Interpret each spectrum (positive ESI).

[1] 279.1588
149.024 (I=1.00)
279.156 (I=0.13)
C16H23O4+; most likely C16H22O4 as [M+H]+. No structure assigned. Class: Benzene and substituted derivatives. tR 25.5 min.
Chance of each structure for C16H22O4 [M+H]+: Dibutyl phthalate, CCCCOC(=O)c1ccccc1C(=O)OCCCC 27%; Diisobutyl phthalate, CC(C)COC(=O)c1ccccc1C(=O)OCC(C)C 6%; Octyl hydrogen phthalate, CCCCCCCCOC(=O)c1ccccc1C(=O)O 6%; none of these 61%
Assigned peaks: 279.156: C16H23O4+ precursor; 149.024: C8H5O3+

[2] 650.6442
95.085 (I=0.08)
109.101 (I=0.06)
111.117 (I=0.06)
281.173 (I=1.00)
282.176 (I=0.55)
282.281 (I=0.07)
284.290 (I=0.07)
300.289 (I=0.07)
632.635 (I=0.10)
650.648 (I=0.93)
Best ion formula, uncertain: C42H84NO3+. tR 25.5 min.

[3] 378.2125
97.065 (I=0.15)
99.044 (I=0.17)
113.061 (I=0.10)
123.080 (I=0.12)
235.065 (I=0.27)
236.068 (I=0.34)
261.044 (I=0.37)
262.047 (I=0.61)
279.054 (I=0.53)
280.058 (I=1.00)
By mass alone: 97.065 C6H9O+. tR 25.6 min.

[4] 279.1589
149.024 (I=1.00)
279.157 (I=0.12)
C16H23O4+; most likely C16H22O4 as [M+H]+. No structure assigned. Class: Benzene and substituted derivatives. tR 25.6 min.
Chance of each structure for C16H22O4 [M+H]+: Dibutyl phthalate, CCCCOC(=O)c1ccccc1C(=O)OCCCC 27%; Diisobutyl phthalate, CC(C)COC(=O)c1ccccc1C(=O)OCC(C)C 7%; Octyl hydrogen phthalate, CCCCCCCCOC(=O)c1ccccc1C(=O)O 6%; none of these 60%
Assigned peaks: 279.157: C16H23O4+ precursor; 149.024: C8H5O3+

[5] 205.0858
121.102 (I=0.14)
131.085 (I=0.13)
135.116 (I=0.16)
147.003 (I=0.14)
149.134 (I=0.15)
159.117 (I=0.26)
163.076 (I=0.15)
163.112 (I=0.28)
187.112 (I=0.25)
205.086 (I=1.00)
Best ion formula, uncertain: C12H13O3+. This scan alone may not settle the call. tR 25.6 min.

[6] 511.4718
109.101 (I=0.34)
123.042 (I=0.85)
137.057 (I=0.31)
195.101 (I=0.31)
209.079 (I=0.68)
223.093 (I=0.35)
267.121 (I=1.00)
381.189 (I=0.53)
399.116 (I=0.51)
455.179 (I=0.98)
By mass alone: 109.101 C8H13+. tR 25.7 min.

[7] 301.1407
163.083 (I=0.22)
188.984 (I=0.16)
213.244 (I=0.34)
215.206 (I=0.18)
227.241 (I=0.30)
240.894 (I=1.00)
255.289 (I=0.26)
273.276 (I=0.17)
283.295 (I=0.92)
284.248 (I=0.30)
Best ion formula, uncertain: C16H22NaO4+. This scan alone may not settle the call. Much of the strong signal is not assigned to this ion. tR 25.8 min.

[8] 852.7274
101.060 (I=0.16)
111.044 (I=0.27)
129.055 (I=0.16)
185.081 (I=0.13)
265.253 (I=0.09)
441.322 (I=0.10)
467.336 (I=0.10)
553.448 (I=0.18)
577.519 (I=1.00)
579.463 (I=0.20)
Best ion formula, uncertain: C51H98NO8+. tR 25.8 min.
Assigned peaks: 579.463: C35H63O6+; 577.519: C37H69O4+; 553.448: C33H61O6+; 467.336: C27H47O6+; 441.322: C25H45O6+; 265.253: C18H33O+; 185.081: C9H13O4+; 129.055: C6H9O3+; 111.044: C6H7O2+; 101.060: C5H9O2+

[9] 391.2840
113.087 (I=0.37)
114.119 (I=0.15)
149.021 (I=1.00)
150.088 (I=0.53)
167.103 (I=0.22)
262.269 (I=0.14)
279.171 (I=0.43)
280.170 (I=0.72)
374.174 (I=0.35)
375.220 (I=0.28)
Best ion formula, uncertain: C24H39O4+. Much of the strong signal is not assigned to this ion. tR 25.9 min.

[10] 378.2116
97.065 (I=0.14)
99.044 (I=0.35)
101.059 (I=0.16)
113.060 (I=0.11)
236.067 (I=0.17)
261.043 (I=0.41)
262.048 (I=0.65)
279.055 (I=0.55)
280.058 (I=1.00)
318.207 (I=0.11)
By mass alone: 113.060 C6H9O2+, 101.059 C5H9O2+, 99.044 C5H7O2+, 97.065 C6H9O+. tR 25.9 min.

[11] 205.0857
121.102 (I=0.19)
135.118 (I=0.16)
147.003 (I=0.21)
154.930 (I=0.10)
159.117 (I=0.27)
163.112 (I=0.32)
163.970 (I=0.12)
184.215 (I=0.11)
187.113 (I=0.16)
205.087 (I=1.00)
Best ion formula, uncertain: C12H13O3+. This scan alone may not settle the call. tR 26.0 min.

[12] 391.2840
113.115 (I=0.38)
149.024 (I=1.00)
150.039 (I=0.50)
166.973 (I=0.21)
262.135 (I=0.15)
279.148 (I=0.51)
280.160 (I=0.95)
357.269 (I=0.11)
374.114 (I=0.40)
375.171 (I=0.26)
C24H39O4+; most likely C24H38O4 as [M+H]+. No structure assigned. Much of the strong signal is not assigned to this ion. tR 26.1 min.

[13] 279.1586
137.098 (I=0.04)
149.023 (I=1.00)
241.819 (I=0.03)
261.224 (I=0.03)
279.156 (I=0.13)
[M+H]+ of C16H22O4; a weak lead is Dibutyl phthalate, CCCCOC(=O)c1ccccc1C(=O)OCCCC or something close to it. Class: Benzene and substituted derivatives. tR 26.1 min.
Chance of each structure for C16H22O4 [M+H]+: Dibutyl phthalate, CCCCOC(=O)c1ccccc1C(=O)OCCCC 51%; Diisobutyl phthalate, CC(C)COC(=O)c1ccccc1C(=O)OCC(C)C 7%; MEHP, CCCCC(CC)COC(=O)c1ccccc1C(=O)O 5%; none of these 37%
Assigned peaks: 279.156: C16H23O4+ precursor; 149.023: C8H5O3+

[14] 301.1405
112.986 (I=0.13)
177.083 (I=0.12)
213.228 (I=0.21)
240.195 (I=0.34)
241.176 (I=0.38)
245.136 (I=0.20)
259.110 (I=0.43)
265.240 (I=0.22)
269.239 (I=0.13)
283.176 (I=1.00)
Best ion formula, uncertain: C16H22NaO4+. Much of the strong signal is not assigned to this ion. tR 26.1 min.

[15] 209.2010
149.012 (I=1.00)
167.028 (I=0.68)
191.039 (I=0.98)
Reads as siloxane background ion. This scan alone may not settle the call. tR 26.2 min.

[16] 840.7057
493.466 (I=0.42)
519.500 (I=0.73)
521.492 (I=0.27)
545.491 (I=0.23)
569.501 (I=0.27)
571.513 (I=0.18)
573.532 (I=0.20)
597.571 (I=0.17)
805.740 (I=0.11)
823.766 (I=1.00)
Best ion formula, uncertain: C53H94NO6+. Class: Glycerolipids. tR 26.2 min.
Assigned peaks: 521.492: C34H65O3+; 493.466: C35H59N+•

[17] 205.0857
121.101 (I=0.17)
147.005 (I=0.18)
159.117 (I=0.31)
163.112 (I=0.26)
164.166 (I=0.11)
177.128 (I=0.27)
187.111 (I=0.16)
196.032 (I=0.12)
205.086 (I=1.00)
Best ion formula, uncertain: C12H13O3+. This scan alone may not settle the call. tR 26.3 min.

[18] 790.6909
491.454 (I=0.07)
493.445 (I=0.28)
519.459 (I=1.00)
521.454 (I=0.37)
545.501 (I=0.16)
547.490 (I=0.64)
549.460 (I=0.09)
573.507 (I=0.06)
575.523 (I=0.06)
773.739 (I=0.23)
Best ion formula, uncertain: C49H92NO6+. tR 26.4 min.

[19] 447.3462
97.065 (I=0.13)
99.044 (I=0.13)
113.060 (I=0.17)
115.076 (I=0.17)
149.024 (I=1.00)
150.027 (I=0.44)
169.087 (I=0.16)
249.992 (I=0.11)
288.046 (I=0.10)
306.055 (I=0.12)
[M+H]+ of C28H46O4; a weak lead is Didecyl phthalate, CCCCCCCCCCOC(=O)c1ccccc1C(=O)OCCCCCCCCCC or something close to it. Class: Benzene and substituted derivatives. tR 26.5 min.
Chance of each structure for C28H46O4 [M+H]+: Didecyl phthalate, CCCCCCCCCCOC(=O)c1ccccc1C(=O)OCCCCCCCCCC 9%; bis(2-propylheptyl) benzene-1,2-dicarboxylate, CCCCCC(CCC)COC(=O)c1ccccc1C(=O)OCC(CCC)CCCCC 6%; none of these 85%
Assigned peaks: 169.087: C9H13O3+; 149.024: C8H5O3+; 115.076: C6H11O2+; 113.060: C6H9O2+; 99.044: C5H7O2+; 97.065: C6H9O+

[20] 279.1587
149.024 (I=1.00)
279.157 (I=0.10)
C16H23O4+; most likely C16H22O4 as [M+H]+. No structure assigned. Class: Benzene and substituted derivatives. tR 26.5 min.
Chance of each structure for C16H22O4 [M+H]+: Diisobutyl phthalate, CC(C)COC(=O)c1ccccc1C(=O)OCC(C)C 27%; Dibutyl phthalate, CCCCOC(=O)c1ccccc1C(=O)OCCCC 9%; Octyl hydrogen phthalate, CCCCCCCCOC(=O)c1ccccc1C(=O)O 7%; none of these 57%
Assigned peaks: 279.157: C16H23O4+ precursor; 149.024: C8H5O3+

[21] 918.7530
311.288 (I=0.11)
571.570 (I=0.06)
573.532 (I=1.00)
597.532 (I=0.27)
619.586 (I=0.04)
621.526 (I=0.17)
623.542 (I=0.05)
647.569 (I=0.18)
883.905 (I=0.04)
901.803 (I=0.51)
Best ion formula, uncertain: C59H100NO6+. tR 26.5 min.
Assigned peaks: 623.542: C42H71O3+; 621.526: C42H69O3+

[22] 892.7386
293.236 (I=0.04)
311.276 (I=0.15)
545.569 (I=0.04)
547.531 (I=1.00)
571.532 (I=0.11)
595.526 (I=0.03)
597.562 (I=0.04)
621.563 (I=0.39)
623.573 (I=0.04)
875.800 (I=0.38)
Ion formula C57H98NO6+; adduct and structure open. This scan alone may not settle the call. tR 26.6 min.

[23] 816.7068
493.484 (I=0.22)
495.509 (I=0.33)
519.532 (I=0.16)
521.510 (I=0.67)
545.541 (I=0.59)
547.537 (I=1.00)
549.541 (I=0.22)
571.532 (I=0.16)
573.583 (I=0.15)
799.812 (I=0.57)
Best ion formula, uncertain: C51H94NO6+. tR 26.6 min.

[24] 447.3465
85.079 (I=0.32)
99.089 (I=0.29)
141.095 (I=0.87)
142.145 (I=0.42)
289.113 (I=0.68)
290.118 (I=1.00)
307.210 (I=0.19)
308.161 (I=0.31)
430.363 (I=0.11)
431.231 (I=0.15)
Ion formula C28H47O4+; adduct and structure open. This scan alone may not settle the call. Much of the strong signal is not assigned to this ion. tR 26.6 min.

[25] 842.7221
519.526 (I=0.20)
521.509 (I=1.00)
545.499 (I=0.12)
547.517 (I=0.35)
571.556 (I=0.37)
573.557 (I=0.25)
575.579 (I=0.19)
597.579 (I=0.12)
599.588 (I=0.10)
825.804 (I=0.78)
Best ion formula, uncertain: C53H96NO6+. tR 26.7 min.

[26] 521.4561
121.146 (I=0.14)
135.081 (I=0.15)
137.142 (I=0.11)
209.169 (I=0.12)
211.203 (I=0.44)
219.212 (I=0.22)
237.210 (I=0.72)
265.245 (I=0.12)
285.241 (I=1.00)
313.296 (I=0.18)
Best ion formula, uncertain: C33H61O4+. This scan alone may not settle the call. tR 26.8 min.

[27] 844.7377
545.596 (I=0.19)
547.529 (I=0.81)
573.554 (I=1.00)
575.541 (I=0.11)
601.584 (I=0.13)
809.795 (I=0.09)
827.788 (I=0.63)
Best ion formula, uncertain: C53H98NO6+. This scan alone may not settle the call. Much of the strong signal is not assigned to this ion. tR 26.8 min.

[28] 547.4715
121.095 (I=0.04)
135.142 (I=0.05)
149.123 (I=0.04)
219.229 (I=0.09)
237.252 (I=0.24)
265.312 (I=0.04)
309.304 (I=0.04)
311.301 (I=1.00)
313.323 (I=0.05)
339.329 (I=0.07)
Best ion formula, uncertain: C35H63O4+. This scan alone may not settle the call. Much of the strong signal is not assigned to this ion. tR 26.9 min.

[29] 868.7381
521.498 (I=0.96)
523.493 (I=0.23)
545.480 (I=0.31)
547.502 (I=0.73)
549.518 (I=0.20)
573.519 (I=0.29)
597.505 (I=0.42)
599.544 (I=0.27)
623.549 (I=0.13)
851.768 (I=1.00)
Best ion formula, uncertain: C55H98NO6+. tR 26.9 min.

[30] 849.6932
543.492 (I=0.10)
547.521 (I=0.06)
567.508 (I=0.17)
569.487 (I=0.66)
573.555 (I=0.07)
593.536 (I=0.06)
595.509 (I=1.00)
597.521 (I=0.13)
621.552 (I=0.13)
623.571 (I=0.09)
Best ion formula, uncertain: C53H94NaO6+. tR 26.9 min.
Assigned peaks: 597.521: C38H70NaO3+; 595.509: C40H67O3+

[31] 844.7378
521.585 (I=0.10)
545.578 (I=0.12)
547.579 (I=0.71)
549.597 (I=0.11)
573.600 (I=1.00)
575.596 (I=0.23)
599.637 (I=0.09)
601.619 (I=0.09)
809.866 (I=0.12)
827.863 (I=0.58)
Best ion formula, uncertain: C53H98NO6+. tR 27.0 min.

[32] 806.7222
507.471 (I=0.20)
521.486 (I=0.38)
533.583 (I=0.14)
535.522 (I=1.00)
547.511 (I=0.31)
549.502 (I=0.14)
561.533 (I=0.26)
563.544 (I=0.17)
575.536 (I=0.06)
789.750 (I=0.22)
Best ion formula, uncertain: C50H96NO6+. tR 27.0 min.

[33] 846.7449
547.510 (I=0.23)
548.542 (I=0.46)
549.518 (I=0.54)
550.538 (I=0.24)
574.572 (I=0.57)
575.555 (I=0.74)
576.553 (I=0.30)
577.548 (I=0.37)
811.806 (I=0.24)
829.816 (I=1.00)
Best ion formula, uncertain: C53H98NO6+. The selected precursor is its M+2 isotope peak. tR 27.0 min.

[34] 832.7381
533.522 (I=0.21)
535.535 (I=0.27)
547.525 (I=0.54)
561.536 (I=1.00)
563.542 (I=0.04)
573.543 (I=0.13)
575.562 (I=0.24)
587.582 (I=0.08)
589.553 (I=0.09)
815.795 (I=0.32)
Best ion formula, uncertain: C52H98NO6+. tR 27.1 min.

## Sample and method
Species: Homo sapiens
Acquired on: LTQ Orbitrap Velos
Study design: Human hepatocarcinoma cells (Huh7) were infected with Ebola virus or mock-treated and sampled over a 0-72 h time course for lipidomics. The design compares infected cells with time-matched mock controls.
Time: 8 h
Extract: chloroform/methanol lipid phase (MPLEx)
Treatment: mock infection (no virus)
Method: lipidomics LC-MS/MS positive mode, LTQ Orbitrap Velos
Material: hepatocarcinoma cell line cells
Data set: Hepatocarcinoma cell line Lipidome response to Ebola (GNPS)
Keywords: omics, lipidomics, Ebola
Accession: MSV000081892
